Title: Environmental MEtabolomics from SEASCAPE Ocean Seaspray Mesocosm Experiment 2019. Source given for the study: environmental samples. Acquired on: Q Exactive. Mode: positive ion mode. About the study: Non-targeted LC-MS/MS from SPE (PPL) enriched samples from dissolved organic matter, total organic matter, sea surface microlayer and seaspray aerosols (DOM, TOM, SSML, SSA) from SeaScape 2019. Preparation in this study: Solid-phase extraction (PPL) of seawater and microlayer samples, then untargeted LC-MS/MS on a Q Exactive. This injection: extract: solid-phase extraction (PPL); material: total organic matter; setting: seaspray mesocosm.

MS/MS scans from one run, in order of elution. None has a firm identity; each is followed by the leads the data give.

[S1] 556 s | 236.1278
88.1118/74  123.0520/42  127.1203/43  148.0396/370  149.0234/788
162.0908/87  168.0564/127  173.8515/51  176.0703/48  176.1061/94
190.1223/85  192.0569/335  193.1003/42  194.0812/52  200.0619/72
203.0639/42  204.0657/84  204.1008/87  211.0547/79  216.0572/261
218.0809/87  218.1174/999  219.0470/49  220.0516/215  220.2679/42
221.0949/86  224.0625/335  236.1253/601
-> C13H18NO3+; most likely C13H17NO3 as [M+H]+. No structure assigned. Class: Benzene and substituted derivatives. This scan alone may not settle the call. Confidence 0.92.
Fragment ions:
- 88.1118: C5H14N+
- 148.0396: C8H6NO2+
- 149.0234: C8H5O3+
- 162.0908: C10H12NO+
- 168.0564: C12H8O+•
- 176.0703: C10H10NO2+
- 176.1061: C11H14NO+
- 190.1223: C12H16NO+
- 194.0812: C10H12NO3+
- 218.1174: C13H16NO2+
- 236.1253: C13H18NO3+ (precursor)

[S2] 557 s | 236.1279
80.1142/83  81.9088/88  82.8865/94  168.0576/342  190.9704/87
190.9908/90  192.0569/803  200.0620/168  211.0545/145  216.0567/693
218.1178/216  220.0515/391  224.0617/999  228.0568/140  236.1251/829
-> Ion formula C13H18NO3+; adduct and structure open. This scan alone may not settle the call.

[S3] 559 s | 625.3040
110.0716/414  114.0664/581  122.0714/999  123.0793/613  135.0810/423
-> Ion formula probably C26H50NaO15+. Another ion of the same compound would help confirm this.

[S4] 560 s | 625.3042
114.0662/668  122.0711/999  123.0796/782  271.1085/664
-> C26H50NaO15+; most likely C26H50O15 as [M+Na]+. No structure assigned. Another ion of the same compound would help confirm this. Confidence 0.77.
Fragment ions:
- 123.0796: C8H11O+

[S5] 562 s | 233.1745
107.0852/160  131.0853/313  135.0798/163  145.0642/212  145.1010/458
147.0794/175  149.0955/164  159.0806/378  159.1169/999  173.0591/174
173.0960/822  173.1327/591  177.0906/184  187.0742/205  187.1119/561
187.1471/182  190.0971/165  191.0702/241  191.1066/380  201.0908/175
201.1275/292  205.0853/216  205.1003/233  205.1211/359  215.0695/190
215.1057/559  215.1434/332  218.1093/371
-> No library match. No confident formula.

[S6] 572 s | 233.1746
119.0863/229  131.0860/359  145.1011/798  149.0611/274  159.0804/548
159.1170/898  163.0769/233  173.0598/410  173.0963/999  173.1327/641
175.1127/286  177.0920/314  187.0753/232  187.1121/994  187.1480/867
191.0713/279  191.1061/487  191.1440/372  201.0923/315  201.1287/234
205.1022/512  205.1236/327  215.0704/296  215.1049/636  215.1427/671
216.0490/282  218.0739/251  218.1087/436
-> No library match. No confident formula.

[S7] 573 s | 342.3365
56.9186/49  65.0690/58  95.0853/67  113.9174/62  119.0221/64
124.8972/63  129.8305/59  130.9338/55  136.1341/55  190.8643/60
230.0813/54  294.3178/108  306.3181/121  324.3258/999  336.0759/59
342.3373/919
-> Ion formula probably C21H44NO2+. Confidence 0.86.
Fragment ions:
- 95.0853: C7H11+
- 324.3258: C21H42NO+
- 342.3373: C21H44NO2+ (precursor)

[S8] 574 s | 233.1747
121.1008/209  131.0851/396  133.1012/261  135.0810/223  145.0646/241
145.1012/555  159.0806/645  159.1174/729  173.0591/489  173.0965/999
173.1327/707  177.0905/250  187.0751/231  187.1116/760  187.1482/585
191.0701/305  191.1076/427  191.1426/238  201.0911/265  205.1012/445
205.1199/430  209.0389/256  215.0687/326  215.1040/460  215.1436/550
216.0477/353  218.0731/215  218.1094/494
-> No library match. No confident formula.

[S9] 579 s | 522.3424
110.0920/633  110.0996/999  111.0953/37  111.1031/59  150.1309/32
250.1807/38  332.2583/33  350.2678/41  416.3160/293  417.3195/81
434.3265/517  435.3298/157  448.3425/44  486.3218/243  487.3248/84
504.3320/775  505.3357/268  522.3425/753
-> Ion formula probably C29H48NO7+.

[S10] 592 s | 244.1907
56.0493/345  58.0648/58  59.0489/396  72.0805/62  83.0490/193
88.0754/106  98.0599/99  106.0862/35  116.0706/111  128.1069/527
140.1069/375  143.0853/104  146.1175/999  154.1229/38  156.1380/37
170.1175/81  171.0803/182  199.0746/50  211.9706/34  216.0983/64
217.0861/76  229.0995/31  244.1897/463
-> Tentatively CC(C)(O)CON1C(C)(C)CC(=O)CC1(C)C (C13H25NO3, [M+H]+). Confidence 0.63.
Fragment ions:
- 56.0493: C3H6N+
- 58.0648: C3H8N+
- 59.0489: C3H7O+
- 72.0805: C4H10N+
- 83.0490: C5H7O+
- 88.0754: C4H10NO+
- 98.0599: C5H8NO+
- 116.0706: C5H10NO2+
- 128.1069: C7H14NO+
- 140.1069: C8H14NO+
- 146.1175: C7H16NO2+
- 170.1175: C9H16NO2+
- 244.1897: C13H26NO3+ (precursor)
Possible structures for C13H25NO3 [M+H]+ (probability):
- 0.63 CC(C)(O)CON1C(C)(C)CC(=O)CC1(C)C
- 0.07 CC(C)(O)CON1CCC(=O)C(C)(C)C1(C)C
- 0.30 something else

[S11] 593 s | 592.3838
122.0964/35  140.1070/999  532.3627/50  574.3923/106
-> Ion formula probably C33H54NO8+. This scan alone may not settle the call. Confidence 0.89.
Fragment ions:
- 140.1070: C8H14NO+
- 532.3627: C31H50NO6+

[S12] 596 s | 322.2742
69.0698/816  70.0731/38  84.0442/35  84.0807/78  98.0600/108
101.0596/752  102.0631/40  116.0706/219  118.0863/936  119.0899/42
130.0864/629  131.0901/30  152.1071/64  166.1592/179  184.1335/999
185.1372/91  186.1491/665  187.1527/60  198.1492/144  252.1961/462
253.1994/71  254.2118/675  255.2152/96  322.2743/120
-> C20H36NO2+; most likely C20H35NO2 as [M+H]+. No structure assigned. Confidence 0.87.
Fragment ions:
- 69.0698: C5H9+
- 84.0807: C5H10N+
- 98.0600: C5H8NO+
- 101.0596: C5H9O2+
- 116.0706: C5H10NO2+
- 118.0863: C5H12NO2+
- 130.0864: C6H12NO2+
- 152.1071: C9H14NO+
- 166.1592: C11H20N+
- 184.1335: C10H18NO2+
- 186.1491: C10H20NO2+
- 198.1492: C11H20NO2+
- 252.1961: C15H26NO2+
- 254.2118: C15H28NO2+
- 322.2743: C20H36NO2+ (precursor)

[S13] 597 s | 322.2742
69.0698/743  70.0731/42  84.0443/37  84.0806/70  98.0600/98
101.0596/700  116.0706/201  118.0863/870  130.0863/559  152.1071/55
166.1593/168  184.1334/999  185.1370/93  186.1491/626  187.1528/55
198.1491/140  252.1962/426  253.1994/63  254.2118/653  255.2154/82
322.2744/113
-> C20H36NO2+; most likely C20H35NO2 as [M+H]+. No structure assigned. Confidence 0.87.
Fragment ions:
- 69.0698: C5H9+
- 84.0806: C5H10N+
- 98.0600: C5H8NO+
- 101.0596: C5H9O2+
- 116.0706: C5H10NO2+
- 118.0863: C5H12NO2+
- 130.0863: C6H12NO2+
- 152.1071: C9H14NO+
- 166.1593: C11H20N+
- 184.1334: C10H18NO2+
- 186.1491: C10H20NO2+
- 198.1491: C11H20NO2+
- 252.1962: C15H26NO2+
- 254.2118: C15H28NO2+
- 322.2744: C20H36NO2+ (precursor)

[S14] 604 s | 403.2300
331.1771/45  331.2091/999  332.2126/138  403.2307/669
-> C18H36NaO8+; most likely C18H36O8 as [M+Na]+. No structure assigned. Confidence 0.85.
Fragment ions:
- 331.2091: C15H32NaO6+
- 403.2307: C18H36NaO8+ (precursor)
Possible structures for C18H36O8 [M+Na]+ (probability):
- 0.30 CC(O)COC(C)COC(C)COC(C)COC(C)COCCC(=O)O
- 0.12 CCC(C)COCCOCCOCCOCCOCCOCCC(=O)O
- 0.03 CC(O)COC(C)COC(C)COC(C)COC(C)COC(C)C(=O)O (in silico)
- 0.55 something else

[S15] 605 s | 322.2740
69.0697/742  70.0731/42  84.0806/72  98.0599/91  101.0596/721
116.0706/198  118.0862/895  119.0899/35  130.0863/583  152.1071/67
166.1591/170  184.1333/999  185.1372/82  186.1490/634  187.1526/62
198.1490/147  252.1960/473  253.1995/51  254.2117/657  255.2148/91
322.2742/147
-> C20H36NO2+; most likely C20H35NO2 as [M+H]+. No structure assigned. Confidence 0.87.
Fragment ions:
- 69.0697: C5H9+
- 84.0806: C5H10N+
- 98.0599: C5H8NO+
- 101.0596: C5H9O2+
- 116.0706: C5H10NO2+
- 118.0862: C5H12NO2+
- 130.0863: C6H12NO2+
- 152.1071: C9H14NO+
- 166.1591: C11H20N+
- 184.1333: C10H18NO2+
- 186.1490: C10H20NO2+
- 198.1490: C11H20NO2+
- 252.1960: C15H26NO2+
- 254.2117: C15H28NO2+
- 322.2742: C20H36NO2+ (precursor)

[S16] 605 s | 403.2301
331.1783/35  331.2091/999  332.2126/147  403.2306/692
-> C18H36NaO8+; most likely C18H36O8 as [M+Na]+. No structure assigned. Confidence 0.85.
Fragment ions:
- 331.2091: C15H32NaO6+
- 403.2306: C18H36NaO8+ (precursor)
Possible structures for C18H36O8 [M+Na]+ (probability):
- 0.30 CC(O)COC(C)COC(C)COC(C)COC(C)COCCC(=O)O
- 0.12 CCC(C)COCCOCCOCCOCCOCCOCCC(=O)O
- 0.03 CC(O)COC(C)COC(C)COC(C)COC(C)COC(C)C(=O)O (in silico)
- 0.55 something else

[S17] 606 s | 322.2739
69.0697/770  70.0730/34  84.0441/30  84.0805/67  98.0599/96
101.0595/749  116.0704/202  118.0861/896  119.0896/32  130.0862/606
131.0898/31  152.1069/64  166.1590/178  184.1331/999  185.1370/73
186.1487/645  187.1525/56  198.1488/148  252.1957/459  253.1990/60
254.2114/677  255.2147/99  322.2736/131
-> C20H36NO2+; most likely C20H35NO2 as [M+H]+. No structure assigned. Confidence 0.87.
Fragment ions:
- 69.0697: C5H9+
- 84.0805: C5H10N+
- 98.0599: C5H8NO+
- 101.0595: C5H9O2+
- 116.0704: C5H10NO2+
- 118.0861: C5H12NO2+
- 130.0862: C6H12NO2+
- 152.1069: C9H14NO+
- 166.1590: C11H20N+
- 184.1331: C10H18NO2+
- 186.1487: C10H20NO2+
- 198.1488: C11H20NO2+
- 252.1957: C15H26NO2+
- 254.2114: C15H28NO2+
- 322.2736: C20H36NO2+ (precursor)

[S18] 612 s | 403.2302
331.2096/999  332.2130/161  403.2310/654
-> C18H36NaO8+; most likely C18H36O8 as [M+Na]+. No structure assigned. Confidence 0.85.
Fragment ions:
- 331.2096: C15H32NaO6+
- 403.2310: C18H36NaO8+ (precursor)
Possible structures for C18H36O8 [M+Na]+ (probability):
- 0.30 CC(O)COC(C)COC(C)COC(C)COC(C)COCCC(=O)O
- 0.12 CCC(C)COCCOCCOCCOCCOCCOCCC(=O)O
- 0.03 CC(O)COC(C)COC(C)COC(C)COC(C)COC(C)C(=O)O (in silico)
- 0.55 something else

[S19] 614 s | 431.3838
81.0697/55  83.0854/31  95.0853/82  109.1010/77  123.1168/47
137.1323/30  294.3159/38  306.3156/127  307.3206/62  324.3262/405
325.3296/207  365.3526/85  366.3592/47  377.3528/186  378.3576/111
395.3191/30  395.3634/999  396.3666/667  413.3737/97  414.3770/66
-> C24H51N2O4+; most likely C24H50N2O4 as [M+H]+. No structure assigned. Confidence 0.81.
Fragment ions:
- 81.0697: C6H9+
- 95.0853: C7H11+
- 109.1010: C8H13+
- 123.1168: C9H15+
- 306.3156: C21H40N+
- 324.3262: C21H42NO+
- 365.3526: C23H45N2O+
- 377.3528: C24H45N2O+
- 395.3634: C24H47N2O2+
- 413.3737: C24H49N2O3+
